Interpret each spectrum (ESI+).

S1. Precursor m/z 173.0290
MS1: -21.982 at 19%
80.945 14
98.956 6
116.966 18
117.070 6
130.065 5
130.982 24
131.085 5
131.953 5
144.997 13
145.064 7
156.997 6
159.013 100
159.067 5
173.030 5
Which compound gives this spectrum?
Reads as magnesium adduct ion (MgC4H6N4ONa+). (p = 0.83). Eluted at 5.2 min. CE 40.

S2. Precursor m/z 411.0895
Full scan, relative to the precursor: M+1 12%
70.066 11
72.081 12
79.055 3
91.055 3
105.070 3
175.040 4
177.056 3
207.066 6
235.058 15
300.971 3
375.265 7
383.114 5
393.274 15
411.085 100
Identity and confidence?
Losses from the precursor: C6H8O6 to 235.058. Fragments with one fitting formula: 105.070 C8H9+, 91.055 C7H7+, 79.055 C6H7+, 72.081 C4H10N+, 70.066 C4H8N+. Possible markers: 91.055 (benzyl or tropylium), 70.066 (proline immonium). Eluted at 5.2 min. CE 40.

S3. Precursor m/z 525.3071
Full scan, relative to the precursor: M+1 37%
84.081 10 C5H10N+
112.112 34 C7H14N+
119.049 11 C8H7O+
129.139 28 C7H17N2+
145.028 16 C9H5O2+
147.044 60 C9H7O2+
155.118 9 C8H15N2O+
177.055 34 C10H9O3+
204.102 10 C12H14NO2+
233.128 5 C13H17N2O2+
234.113 24 C13H16NO3+
275.176 4 C16H23N2O2+
305.186 10 C17H25N2O3+
525.307 100 precursor
Which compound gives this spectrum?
[M+H]+ of C29H40N4O5; a weak lead is COc1cc(C=CC(=O)N(CCCNCCCCNCCCN)C(=O)C=Cc2ccc(O)cc2)ccc1O or something close to it. (p = 0.52). Eluted at 5.2 min. CE 40.
Chance of each structure for C29H40N4O5 [M+H]+: 35% COc1cc(C=CC(=O)N(CCCNCCCCNCCCN)C(=O)C=Cc2ccc(O)cc2)ccc1O; 65% none of these

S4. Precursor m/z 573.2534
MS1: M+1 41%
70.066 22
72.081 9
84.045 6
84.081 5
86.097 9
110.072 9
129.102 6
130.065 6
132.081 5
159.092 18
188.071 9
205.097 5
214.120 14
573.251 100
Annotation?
Fragments with one fitting formula: 159.092 C10H11N2+, 132.081 C9H10N+, 130.065 C9H8N+, 129.102 C6H13N2O+, 110.072 C5H8N3+, 86.097 C5H12N+, 84.081 C5H10N+, 84.045 C4H6NO+, 72.081 C4H10N+, 70.066 C4H8N+. Possible markers: 159.092 (tryptophan immonium), 130.065 (indole methylene), 110.072 (histidine immonium). Eluted at 5.2 min. CE 40.

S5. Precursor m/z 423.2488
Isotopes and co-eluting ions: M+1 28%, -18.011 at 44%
57.034 6 C3H5O+
70.066 63 C4H8N+
72.081 32 C4H10N+
87.092 8 C4H11N2+
88.076 16 C4H10NO+
109.065 8 C7H9O+
188.071 9 C11H10NO2+
204.102 9 C12H14NO2+
215.843 8
215.870 10
369.216 16 C19H31NO6+•
387.227 42
405.238 59 C22H33N2O5+ (H2O lost)
423.250 100 precursor
Which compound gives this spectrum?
Ion formula probably C22H35N2O6+. (p = 0.63). Eluted at 5.2 min. CE 40.

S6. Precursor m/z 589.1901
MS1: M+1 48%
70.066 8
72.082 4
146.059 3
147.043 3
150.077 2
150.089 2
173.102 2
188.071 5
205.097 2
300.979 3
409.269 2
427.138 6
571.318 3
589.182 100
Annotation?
Losses from the precursor: C6H10O5 to 427.138. Fragments with one fitting formula: 72.082 C4H10N+, 70.066 C4H8N+. Possible markers: 70.066 (proline immonium). Eluted at 5.2 min. CE 40.

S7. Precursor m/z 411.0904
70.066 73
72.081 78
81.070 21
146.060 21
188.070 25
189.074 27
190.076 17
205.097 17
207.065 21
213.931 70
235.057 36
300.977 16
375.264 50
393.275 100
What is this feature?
Fragments with one fitting formula: 81.070 C6H9+, 72.081 C4H10N+, 70.066 C4H8N+. Possible markers: 70.066 (proline immonium). The spectrum may be mixed. Eluted at 5.2 min. CE 40.

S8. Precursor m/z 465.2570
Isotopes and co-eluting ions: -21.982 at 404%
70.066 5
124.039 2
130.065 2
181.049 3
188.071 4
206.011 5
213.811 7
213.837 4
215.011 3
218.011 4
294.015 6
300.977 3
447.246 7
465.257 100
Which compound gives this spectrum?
Fragments with one fitting formula: 130.065 C9H8N+, 70.066 C4H8N+. Possible markers: 130.065 (indole methylene), 70.066 (proline immonium). Eluted at 5.2 min. CE 40.

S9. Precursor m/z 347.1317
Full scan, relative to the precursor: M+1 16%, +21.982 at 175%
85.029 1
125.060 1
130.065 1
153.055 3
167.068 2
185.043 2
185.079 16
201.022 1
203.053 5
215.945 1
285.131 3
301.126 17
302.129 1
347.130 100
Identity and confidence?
Losses from the precursor: C6H10O5 to 185.079, C6H12O6 to 167.068. Fragments with one fitting formula: 153.055 C8H9O3+, 130.065 C9H8N+, 125.060 C7H9O2+, 85.029 C4H5O2+. Eluted at 5.3 min. CE 40.

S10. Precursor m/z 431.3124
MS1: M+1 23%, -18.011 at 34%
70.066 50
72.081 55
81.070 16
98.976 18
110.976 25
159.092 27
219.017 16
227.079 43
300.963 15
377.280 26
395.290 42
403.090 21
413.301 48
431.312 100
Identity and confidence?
Formula candidates: C22H43N2O6+ 0.85. The first would be C22H42N2O6 as [M+H]+. Under C22H43N2O6+: main product ions: 413.301 C22H41N2O5+, 395.290 C22H39N2O4+, 377.280 C22H37N2O3+, 159.092 C10H11N2+, 81.070 C6H9+, 72.081 C4H10N+, 70.066 C4H8N+. Eluted at 5.3 min. CE 40.

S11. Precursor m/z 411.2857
70.066 37 C4H8N+
72.081 49 C4H10N+
79.055 11 C6H7+
81.070 15 C6H9+
91.055 9 C7H7+
188.071 19 C11H10NO2+
189.074 12
190.078 9 C15H10+•
206.102 9 C8H16NO5+
300.956 12
375.264 34 C22H35N2O3+ (2 H2O lost)
383.113 12
393.275 63 C22H37N2O4+ (H2O lost)
411.285 100 precursor
What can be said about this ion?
C22H39N2O5+; most likely C22H38N2O5 as [M+H]+. No structure assigned. (p = 0.80) The spectrum may be mixed. Eluted at 5.3 min. CE 40.

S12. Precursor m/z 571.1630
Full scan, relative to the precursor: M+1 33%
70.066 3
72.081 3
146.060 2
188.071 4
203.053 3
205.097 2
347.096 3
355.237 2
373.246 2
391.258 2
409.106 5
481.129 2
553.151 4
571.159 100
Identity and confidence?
Fragments with one fitting formula: 72.081 C4H10N+, 70.066 C4H8N+. Possible markers: 70.066 (proline immonium). Eluted at 5.3 min. CE 40.

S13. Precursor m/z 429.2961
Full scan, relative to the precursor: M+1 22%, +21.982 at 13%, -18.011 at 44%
70.066 37 C4H8N+
72.081 59 C4H10N+
79.055 10 C6H7+
81.070 14 C6H9+
91.054 8 C7H7+
106.029 13 C6H4NO+
124.039 27 C6H6NO2+
268.082 20
300.963 9
375.264 25
393.274 42
411.285 70
412.288 9
429.297 100 precursor
Identity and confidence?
Ion formula probably C22H41N2O6+. (p = 0.63). Eluted at 5.3 min. CE 40.

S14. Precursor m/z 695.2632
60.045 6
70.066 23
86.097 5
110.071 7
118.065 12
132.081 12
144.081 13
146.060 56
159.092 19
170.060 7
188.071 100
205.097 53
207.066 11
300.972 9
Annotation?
Fragments with one fitting formula: 159.092 C10H11N2+, 144.081 C10H10N+, 132.081 C9H10N+, 118.065 C8H8N+, 110.071 C5H8N3+, 86.097 C5H12N+, 70.066 C4H8N+, 60.045 C2H6NO+. Possible markers: 159.092 (tryptophan immonium), 70.066 (proline immonium). Formula candidates: C27H43N4O17+ 0.16. The spectrum may be mixed. Eluted at 5.3 min. CE 40.

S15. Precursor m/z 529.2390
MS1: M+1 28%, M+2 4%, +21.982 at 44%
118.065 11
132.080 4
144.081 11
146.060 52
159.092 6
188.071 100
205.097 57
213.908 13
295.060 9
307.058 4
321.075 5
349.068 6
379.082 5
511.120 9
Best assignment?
Fragments with one fitting formula: 159.092 C10H11N2+, 146.060 C9H8NO+, 144.081 C10H10N+, 118.065 C8H8N+. Eluted at 5.3 min. CE 40.

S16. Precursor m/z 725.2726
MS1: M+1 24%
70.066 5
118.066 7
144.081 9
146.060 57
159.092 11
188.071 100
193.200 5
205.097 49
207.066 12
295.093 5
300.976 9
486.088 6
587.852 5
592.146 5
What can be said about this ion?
Fragments with one fitting formula: 159.092 C10H11N2+, 144.081 C10H10N+, 118.066 C8H8N+, 70.066 C4H8N+. Formula candidates: C28H45N4O18+ 0.14. Eluted at 5.3 min. CE 40.

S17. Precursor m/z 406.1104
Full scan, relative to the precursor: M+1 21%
70.066 7 C4H8N+
72.081 5 C4H10N+
198.053 7 C10H9NNaO2+
203.082 2
215.929 6
215.954 2
244.058 46 C11H11NNaO4+ (C6H10O5 lost)
245.061 3
300.953 2
371.232 2
388.231 4
389.243 4
390.142 2
406.110 100 precursor
Best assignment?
C17H21NNaO9+; most likely C17H21NO9 as [M+Na]+. No structure assigned. This scan alone may not settle the call. (p = 0.81). Eluted at 5.3 min. CE 40.

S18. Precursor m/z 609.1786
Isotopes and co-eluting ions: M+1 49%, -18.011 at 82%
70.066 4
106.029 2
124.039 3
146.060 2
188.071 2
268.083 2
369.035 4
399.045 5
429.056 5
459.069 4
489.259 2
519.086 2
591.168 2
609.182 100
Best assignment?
Fragments with one fitting formula: 124.039 C6H6NO2+, 70.066 C4H8N+. Possible markers: 70.066 (proline immonium). Eluted at 5.3 min. CE 40.

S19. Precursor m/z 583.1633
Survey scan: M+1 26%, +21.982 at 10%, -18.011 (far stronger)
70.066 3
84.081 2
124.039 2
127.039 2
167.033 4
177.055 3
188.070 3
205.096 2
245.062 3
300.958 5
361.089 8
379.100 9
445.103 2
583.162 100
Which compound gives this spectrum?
Fragments with one fitting formula: 127.039 C6H7O3+, 124.039 C6H6NO2+, 84.081 C5H10N+, 70.066 C4H8N+. Possible markers: 84.081 (lysine or pipecolate immonium), 70.066 (proline immonium). Eluted at 5.3 min. CE 40.

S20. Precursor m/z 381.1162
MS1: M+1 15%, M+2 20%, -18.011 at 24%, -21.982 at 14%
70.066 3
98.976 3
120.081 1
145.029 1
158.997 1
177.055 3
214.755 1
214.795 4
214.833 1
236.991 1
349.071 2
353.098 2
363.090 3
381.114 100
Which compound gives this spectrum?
Fragments with one fitting formula: 120.081 C8H10N+, 70.066 C4H8N+. Possible markers: 120.081 (phenylalanine immonium), 70.066 (proline immonium). Eluted at 5.3 min. CE 40.

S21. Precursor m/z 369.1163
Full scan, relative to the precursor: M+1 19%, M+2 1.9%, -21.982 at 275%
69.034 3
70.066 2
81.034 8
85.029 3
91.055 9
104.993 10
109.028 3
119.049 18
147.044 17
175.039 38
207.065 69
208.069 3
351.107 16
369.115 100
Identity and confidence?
Losses from the precursor: H2O to 351.107. Fragments with one fitting formula: 91.055 C7H7+, 81.034 C5H5O+. Eluted at 5.3 min. CE 40.

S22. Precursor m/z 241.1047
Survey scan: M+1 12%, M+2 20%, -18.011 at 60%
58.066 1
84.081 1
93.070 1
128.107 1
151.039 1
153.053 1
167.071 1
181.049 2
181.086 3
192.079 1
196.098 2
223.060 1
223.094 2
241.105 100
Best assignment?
Losses from the precursor: H2O to 223.094. Fragments with one fitting formula: 167.071 C9H11O3+, 84.081 C5H10N+, 58.066 C3H8N+. Possible markers: 84.081 (lysine or pipecolate immonium). Eluted at 5.3 min. CE 40.

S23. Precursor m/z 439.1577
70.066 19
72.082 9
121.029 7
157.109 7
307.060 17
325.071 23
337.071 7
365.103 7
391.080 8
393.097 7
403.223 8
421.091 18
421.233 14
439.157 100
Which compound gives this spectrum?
Fragments with one fitting formula: 157.109 C6H13N4O+, 70.066 C4H8N+. Possible markers: 70.066 (proline immonium). The spectrum may be mixed. Eluted at 5.3 min. CE 40.

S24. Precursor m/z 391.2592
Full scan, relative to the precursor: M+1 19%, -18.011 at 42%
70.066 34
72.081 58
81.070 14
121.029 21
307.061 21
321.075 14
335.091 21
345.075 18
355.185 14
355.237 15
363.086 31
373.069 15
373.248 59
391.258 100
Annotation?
Ion formula probably C22H35N2O4+. This scan alone may not settle the call. Eluted at 5.3 min. CE 40.

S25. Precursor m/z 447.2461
70.066 13 C4H8N+
72.082 4 C4H10N+
79.055 1 C6H7+
81.071 2 C6H9+
124.039 2 C6H6NO2+
271.115 5 C11H20NaO6+ (C11H16N2 lost)
300.967 1
315.156 2 C14H23N2O6+ (C8H13Na lost)
375.266 2
393.275 4
411.285 7
429.235 4
429.295 9
447.246 100 precursor
Identity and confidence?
C22H36N2NaO6+; most likely C22H36N2O6 as [M+Na]+. No structure assigned. Another ion of the same compound would help confirm this. (p = 0.85) The spectrum may be mixed. Eluted at 5.3 min. CE 40.

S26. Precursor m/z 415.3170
67.055 7 C5H7+
70.066 11 C4H8N+
72.081 37 C4H10N+
147.044 18 C9H7O2+
272.185 14
283.060 18
289.212 8
295.060 8
309.076 6
337.070 8
379.081 9
379.295 6
397.306 10 C22H41N2O4+ (H2O lost)
415.317 100 precursor
What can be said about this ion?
Ion formula probably C22H43N2O5+. The call may need more than this one scan. (p = 0.57) The spectrum may be mixed. Eluted at 5.3 min. CE 40.

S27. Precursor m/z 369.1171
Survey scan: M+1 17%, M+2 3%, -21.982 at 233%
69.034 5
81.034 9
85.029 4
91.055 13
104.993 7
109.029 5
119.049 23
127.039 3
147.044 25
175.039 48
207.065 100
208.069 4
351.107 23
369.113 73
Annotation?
Losses from the precursor: H2O to 351.107, C6H10O5 to 207.065. Fragments with one fitting formula: 91.055 C7H7+, 81.034 C5H5O+, 69.034 C4H5O+. Formula candidates: C16H18N4NaO5+ 0.13. Eluted at 5.3 min. CE 40.

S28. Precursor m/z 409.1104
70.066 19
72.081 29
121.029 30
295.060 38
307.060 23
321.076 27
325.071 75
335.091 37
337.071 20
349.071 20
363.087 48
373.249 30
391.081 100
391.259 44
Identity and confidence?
Reads as metal adduct ion. (p = 0.58) The spectrum may be mixed. Eluted at 5.3 min. CE 40.

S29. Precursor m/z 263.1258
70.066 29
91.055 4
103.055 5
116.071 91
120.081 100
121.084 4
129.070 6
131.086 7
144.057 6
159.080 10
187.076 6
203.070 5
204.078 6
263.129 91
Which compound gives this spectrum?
Fragments with one fitting formula: 129.070 C10H9+, 120.081 C8H10N+, 116.071 C5H10NO2+, 70.066 C4H8N+. Possible markers: 120.081 (phenylalanine immonium), 70.066 (proline immonium). The spectrum may be mixed. Eluted at 5.4 min. CE 40.

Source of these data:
Sample origin: Triticum aestivum
Acquired on: Thermo Q Exactive HF-X Orbitrap
Method: positive polarity, C18
Extract: 80% methanol
Material: grain
Strain: Zhoumai 22
Sample metadata: chromatography: Reversed phase; Thermo Hypersil GOLD C18 (100 x 2.1mm, 1.9um); cultivar: ZM22
Study: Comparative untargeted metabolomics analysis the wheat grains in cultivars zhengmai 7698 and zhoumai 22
